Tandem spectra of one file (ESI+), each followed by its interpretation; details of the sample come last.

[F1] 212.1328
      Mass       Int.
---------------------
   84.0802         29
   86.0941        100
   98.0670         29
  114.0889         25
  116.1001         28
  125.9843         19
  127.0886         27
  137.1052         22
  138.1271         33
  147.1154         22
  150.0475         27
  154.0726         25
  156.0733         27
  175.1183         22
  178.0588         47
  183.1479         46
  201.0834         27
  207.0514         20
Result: By mass alone: 138.1271 C9H16N+. RT = 1.0 min

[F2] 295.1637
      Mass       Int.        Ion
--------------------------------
   86.0594          4
   86.0952        100  C5H12N+
   87.0963          6
   91.0585          3
  101.0684          5
  119.0317          5
  120.0781         13
  123.0413          5
  129.1003          7
  136.0599         45 C4H10NO4+
  137.0806          6 C5H13O4+
  154.0777          3
  165.0536         12  C9H9O3+
  166.0839          7
  175.1208          3
  182.0795         21 C9H12NO3+
  209.1133          3
  295.1637         12 precursor
Result: Likely H-Leu-Tyr-OH, CC(C)CC(N)C(=O)NC(Cc1ccc(O)cc1)C(=O)O or a close isomer (C15H22N2O4, [M+H]+). Likely class: Carboxylic acids and derivatives. RT = 1.0 min.
Candidates for C15H22N2O4 [M+H]+, with the chance of each: H-Leu-Tyr-OH, CC(C)CC(N)C(=O)NC(Cc1ccc(O)cc1)C(=O)O (24%) | Ile-Tyr, CCC(C)C(N)C(=O)NC(Cc1ccc(O)cc1)C(=O)O (13%) | something else (63%)

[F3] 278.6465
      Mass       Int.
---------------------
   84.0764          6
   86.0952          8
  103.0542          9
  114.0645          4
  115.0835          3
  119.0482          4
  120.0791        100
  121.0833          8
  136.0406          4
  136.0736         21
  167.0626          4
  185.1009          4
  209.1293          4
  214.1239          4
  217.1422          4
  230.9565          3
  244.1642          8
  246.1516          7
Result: Unassigned. RT = 1.0 min

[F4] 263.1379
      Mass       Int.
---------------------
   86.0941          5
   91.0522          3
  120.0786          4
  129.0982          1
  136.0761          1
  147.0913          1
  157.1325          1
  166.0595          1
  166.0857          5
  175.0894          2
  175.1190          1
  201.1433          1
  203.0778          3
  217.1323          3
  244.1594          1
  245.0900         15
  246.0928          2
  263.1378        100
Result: Best ion formula, uncertain: C14H19N2O3+. This scan alone may not settle the call. RT = 1.1 min

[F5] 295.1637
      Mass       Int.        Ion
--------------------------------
   84.0428          4
   84.0786          3
   86.0949        100  C5H12N+
  101.0687          7
  120.0808         12
  123.0447          6  C7H7O2+
  129.0617          5
  136.0647         21
  149.0554          3
  165.0545          4
  166.0848         11 C9H12NO2+
  182.0787         30
  188.0627          3
  206.0884          2
  223.0991          3
  247.1065          4
  247.1344          2
  295.1628         10 precursor
Result: Likely H-Leu-Tyr-OH, CC(C)CC(N)C(=O)NC(Cc1ccc(O)cc1)C(=O)O or a close isomer (C15H22N2O4, [M+H]+). Likely class: Carboxylic acids and derivatives. This scan alone may not settle the call. RT = 1.1 min.
Candidates for C15H22N2O4 [M+H]+, with the chance of each: H-Leu-Tyr-OH, CC(C)CC(N)C(=O)NC(Cc1ccc(O)cc1)C(=O)O (40%) | Ile-Tyr, CCC(C)C(N)C(=O)NC(Cc1ccc(O)cc1)C(=O)O (28%) | something else (32%)

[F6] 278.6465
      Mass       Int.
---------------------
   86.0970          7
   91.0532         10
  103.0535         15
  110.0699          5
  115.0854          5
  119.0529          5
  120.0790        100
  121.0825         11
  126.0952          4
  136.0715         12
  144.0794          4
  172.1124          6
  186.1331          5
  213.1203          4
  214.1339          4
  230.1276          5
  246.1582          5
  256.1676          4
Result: Unassigned. RT = 1.1 min

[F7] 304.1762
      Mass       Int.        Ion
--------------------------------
   86.0941          7
   98.0594         12  C5H8NO+
  120.0786         15
  130.0601          4 C4H8N3O2+
  131.0713          2
  132.0793          2  C9H10N+
  172.1098          6
  199.1770          4
  200.1062          9 C13H14NO+
  200.1807          3
  203.0894          3
  217.1313         23
  218.1393          3 C11H16N5+ loss of C4H6O2
  227.1694          4
  245.1277         37 C14H17N2O2+ loss of CH5N3
  246.1284          8
  287.1525          8
  304.1760        100 precursor
Result: Likely N=C(N)NCCCC1NC(=O)C(Cc2ccccc2)NC1=O or a close isomer (C15H21N5O2, [M+H]+). Likely class: Carboxylic acids and derivatives. This scan alone may not settle the call. RT = 1.1 min.
Candidates for C15H21N5O2 [M+H]+, with the chance of each: N=C(N)NCCCC1NC(=O)C(Cc2ccccc2)NC1=O (70%) | something else (30%)

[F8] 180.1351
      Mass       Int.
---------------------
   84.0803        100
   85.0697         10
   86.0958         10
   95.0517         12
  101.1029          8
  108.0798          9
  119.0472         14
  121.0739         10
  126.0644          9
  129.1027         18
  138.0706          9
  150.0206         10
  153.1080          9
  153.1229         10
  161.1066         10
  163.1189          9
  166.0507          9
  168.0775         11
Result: Precursor loses HCN to 153.1229. By mass alone: 86.0958 C5H12N+, 84.0803 C5H10N+. Possible markers: 84.0803 (lysine or pipecolate immonium). RT = 1.1 min

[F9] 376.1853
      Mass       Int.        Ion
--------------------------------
   86.0600          3
   86.0950          6  C5H12N+
  116.0690         26 C5H10NO2+
  136.0740         24
  137.0745          3
  232.1406          2
  233.1266        100 C13H17N2O2+
  234.1321          8
  261.1219         62 C14H17N2O3+
  262.1226          9
  279.1329         22 C14H19N2O4+ loss of C5H7NO
  280.1312          3
  376.1885          8 precursor
Result: Likely Pro-Tyr-Pro, O=C(NC(Cc1ccc(O)cc1)C(=O)N1CCCC1C(=O)O)C1CCCN1 or a close isomer (C19H25N3O5, [M+H]+). RT = 1.1 min.
Candidates for C19H25N3O5 [M+H]+, with the chance of each: Pro-Tyr-Pro, O=C(NC(Cc1ccc(O)cc1)C(=O)N1CCCC1C(=O)O)C1CCCN1 (73%) | something else (27%)

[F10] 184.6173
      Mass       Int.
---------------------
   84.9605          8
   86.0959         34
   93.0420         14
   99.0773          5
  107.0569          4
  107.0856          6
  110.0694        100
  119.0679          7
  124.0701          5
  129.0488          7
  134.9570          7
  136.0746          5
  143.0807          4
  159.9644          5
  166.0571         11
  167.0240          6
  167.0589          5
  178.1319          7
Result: No confident match or formula. RT = 1.1 min

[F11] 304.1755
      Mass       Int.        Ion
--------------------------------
   86.0943          6
   98.0592         16  C5H8NO+
  105.0662          6 C3H9N2O2+
  110.0747          6
  114.0664          5 C4H8N3O+
  116.0525          6
  120.0774         13
  129.1008          7
  170.0992          5
  172.1078          6 C7H14N3O2+
  175.0852          6 C10H11N2O+
  200.1060          6 C13H14NO+
  217.1299         26 C11H15N5+•
  245.1270         49 C14H17N2O2+ loss of CH5N3
  282.1401          7
  302.1560          6
  302.2081          7
  304.1752        100 precursor
Result: Best ion formula, uncertain: C15H22N5O2+. RT = 1.1 min.
Candidates for C15H21N5O2 [M+H]+, with the chance of each: N=C(N)NCCCC1NC(=O)C(Cc2ccccc2)NC1=O (43%) | something else (57%)

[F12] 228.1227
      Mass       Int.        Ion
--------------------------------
   86.0959         95  C5H12N+
   87.0958         18
   92.0570         14
   95.0586         21
  110.0705         43
  116.0699         60 C5H10NO2+
  132.0778         24
  156.0776        100
  159.0884         26
  171.1161         13
  176.1211         18
  181.1213         12
  182.1168         13 C10H16NO2+ loss of CH2O2
  186.9754         12
  206.1060         11
  211.0783         12
  211.1085         52
  226.1582         31
Result: Best ion formula, uncertain: C11H18NO4+. RT = 1.1 min

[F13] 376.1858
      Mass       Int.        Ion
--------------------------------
   84.0790         12
  115.0652         10
  120.0792         10
  122.0249         10
  132.0977         10
  136.0745         41 C8H10NO+
  165.0294         12 C7H5N2O3+
  176.1058         10 C11H14NO+
  191.0685         10
  192.0134         10
  226.1250         11
  228.1633         10
  233.1291        100 C13H17N2O2+
  261.1205         58 C14H17N2O3+
  279.1212         15 C15H19O5+ loss of C4H7N3
  279.1407         19
  280.1295         13 C13H18N3O4+ loss of C6H8O
  354.1724         15
Result: [M+H]+ of C19H25N3O5; a weak lead is Pro-Tyr-Pro, O=C(NC(Cc1ccc(O)cc1)C(=O)N1CCCC1C(=O)O)C1CCCN1 or something close to it. This scan alone may not settle the call. RT = 1.1 min.
Candidates for C19H25N3O5 [M+H]+, with the chance of each: Pro-Tyr-Pro, O=C(NC(Cc1ccc(O)cc1)C(=O)N1CCCC1C(=O)O)C1CCCN1 (55%) | Tyr-Pro-Pro, NC(Cc1ccc(O)cc1)C(=O)N1CCCC1C(=O)N1CCCC1C(=O)O (3%) | something else (42%)

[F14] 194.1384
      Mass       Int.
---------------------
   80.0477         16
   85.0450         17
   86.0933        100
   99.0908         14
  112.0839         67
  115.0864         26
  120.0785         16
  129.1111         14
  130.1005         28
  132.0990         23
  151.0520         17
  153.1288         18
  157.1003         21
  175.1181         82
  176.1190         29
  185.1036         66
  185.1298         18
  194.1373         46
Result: Best ion formula, uncertain: C8H20NO4+. This scan alone may not settle the call. Some main peaks are unassigned, so the spectrum may be mixed. RT = 1.2 min

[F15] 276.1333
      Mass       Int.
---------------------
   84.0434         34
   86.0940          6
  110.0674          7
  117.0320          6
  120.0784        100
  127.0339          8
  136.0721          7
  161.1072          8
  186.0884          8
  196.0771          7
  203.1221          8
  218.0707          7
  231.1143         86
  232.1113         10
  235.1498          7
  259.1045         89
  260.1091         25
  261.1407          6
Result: The ion is C14H18N3O3+. This scan alone may not settle the call. RT = 1.2 min

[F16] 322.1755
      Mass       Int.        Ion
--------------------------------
   84.0437          6  C4H6NO+
   86.0970          7  C5H12N+
  110.0675          5
  112.0843          4
  120.0792        100
  121.0814          4
  123.0580          3
  130.0386          4
  143.0759          4
  159.0742          4
  174.0737          4
  175.0907          3
  202.1921          4
  219.1465         39
  223.1066         31 C11H15N2O3+ loss of C5H9NO
  224.1059          4 C15H14NO+ loss of CH10N2O3
  239.1323          4
  247.1400         12
Result: Likely Val-Phe-Gly, CC(C)C(N)C(=O)NC(Cc1ccccc1)C(=O)NCC(=O)O or a close isomer (C16H23N3O4, [M+H]+). Likely class: Polypeptides. RT = 1.2 min.
Candidates for C16H23N3O4 [M+H]+, with the chance of each: Val-Phe-Gly, CC(C)C(N)C(=O)NC(Cc1ccccc1)C(=O)NCC(=O)O (74%) | something else (26%)

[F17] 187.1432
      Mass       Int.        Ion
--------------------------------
   84.0795         65  C5H10N+
   85.0848          6
   86.0950         76  C5H12N+
   87.0990          8
   88.0975          4
   90.0808          4
  112.0350          4
  113.0897          3
  125.0060          3
  127.0371          3
  129.1008        100 C6H13N2O+ loss of C3H6O
  132.0982         10
  139.0149          4
  141.1180          4
  146.1290         13
  152.1440          5
  167.1131          3
  168.0487          4
Result: Likely formula C9H18N2O2 ([M+H]+, ion C9H19N2O2+). This scan alone may not settle the call. RT = 1.2 min

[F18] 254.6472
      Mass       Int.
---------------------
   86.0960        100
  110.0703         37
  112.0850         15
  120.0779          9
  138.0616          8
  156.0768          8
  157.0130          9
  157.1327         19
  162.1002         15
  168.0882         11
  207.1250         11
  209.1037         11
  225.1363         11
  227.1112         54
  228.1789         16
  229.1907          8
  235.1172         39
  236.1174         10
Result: Not annotated. RT = 1.2 min

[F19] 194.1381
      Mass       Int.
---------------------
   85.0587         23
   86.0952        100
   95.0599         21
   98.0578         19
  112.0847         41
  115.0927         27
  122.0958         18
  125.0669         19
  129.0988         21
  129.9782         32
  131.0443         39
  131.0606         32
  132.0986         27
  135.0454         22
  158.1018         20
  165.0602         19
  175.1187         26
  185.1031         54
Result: Best ion formula, uncertain: C8H20NO4+. This scan alone may not settle the call. Some main peaks are unassigned, so the spectrum may be mixed. RT = 1.2 min

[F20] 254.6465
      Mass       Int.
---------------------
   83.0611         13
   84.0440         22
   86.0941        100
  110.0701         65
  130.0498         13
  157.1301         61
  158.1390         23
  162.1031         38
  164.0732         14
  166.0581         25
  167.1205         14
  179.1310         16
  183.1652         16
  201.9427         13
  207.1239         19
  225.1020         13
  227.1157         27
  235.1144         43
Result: Unassigned. RT = 1.2 min

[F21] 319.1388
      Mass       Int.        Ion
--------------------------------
   86.0947          5
  110.0699         24  C5H8N3+
  122.0585        100
  123.0593          5
  155.0574          3
  156.0739         15
  160.0867          4
  164.0698         26 C9H10NO2+
  172.0847          5
  214.0944          7
  231.1225         54 C12H15N4O+ loss of C3H4O3
  232.1245          4
  259.1185         12 C13H15N4O2+ loss of C2H4O2
  273.1320         19 C14H17N4O2+ loss of CH2O2
  277.1277         69 C13H17N4O3+ loss of C2H2O
  278.1251          7
  301.1226          5
  319.1391         66 precursor
Result: Likely formula C15H18N4O4 ([M+H]+, ion C15H19N4O4+). Likely class: Carboxylic acids and derivatives. RT = 1.2 min.
Candidates for C15H18N4O4 [M+H]+, with the chance of each: CC(=O)c1cccn1CCC(=O)NC(Cc1cnc[nH]1)C(=O)O (in silico) (17%) | something else (83%)

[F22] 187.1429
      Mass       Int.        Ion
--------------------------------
   84.0797         63  C5H10N+
   86.0951        100  C5H12N+
   87.0978         10
  101.1051         14
  106.9342          4
  112.0513          6
  118.0625          8
  126.1237          4
  129.1002         72
  130.0985          6
  132.0973         17
  142.0862          4
  143.0732         12
  146.1235          8
  152.1450         11
  164.1402          4
  167.0965          4
  181.9496          5
Result: The ion is C9H19N2O2+. This scan alone may not settle the call. RT = 1.2 min

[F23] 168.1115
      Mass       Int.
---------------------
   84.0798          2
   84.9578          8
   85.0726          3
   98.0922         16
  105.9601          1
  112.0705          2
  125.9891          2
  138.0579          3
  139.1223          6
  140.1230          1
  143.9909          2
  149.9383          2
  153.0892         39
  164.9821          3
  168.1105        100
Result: By mass alone: 84.0798 C5H10N+. RT = 1.2 min

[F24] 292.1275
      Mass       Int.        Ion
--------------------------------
   85.0350         11
   86.0960          9  C5H12N+
  110.0673         13
  115.0471         10
  117.0580         15  C8H7N+•
  118.0654          8   C8H8N+
  130.0644         16   C9H8N+
  132.0845         11
  144.0798          8 C10H10N+
  146.0607         26  C9H8NO+
  159.0826         10
  170.0627          9
  188.0693        100 C11H10NO2+
  205.0941         39
  206.0978         17
  215.0975          8
  246.1310         15
  247.1260          8
Result: Likely formula C14H17N3O4 ([M+H]+, ion C14H18N3O4+). This scan alone may not settle the call. RT = 1.2 min.
Candidates for C14H17N3O4 [M+H]+, with the chance of each: NC(CO)C(=O)NC(Cc1c[nH]c2ccccc12)C(=O)O (18%) | something else (82%)

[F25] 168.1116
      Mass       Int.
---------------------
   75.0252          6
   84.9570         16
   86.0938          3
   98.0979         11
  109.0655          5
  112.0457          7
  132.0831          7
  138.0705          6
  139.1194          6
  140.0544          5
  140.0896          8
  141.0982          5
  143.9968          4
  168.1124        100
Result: The ion is C8H14N3O+. This scan alone may not settle the call. RT = 1.2 min

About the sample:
Mass spectrometer: maXis
Run details: method: C18 reverse phase, positive ESI, maXis Impact HD; run type: blank
Dataset: HMP cultures full set
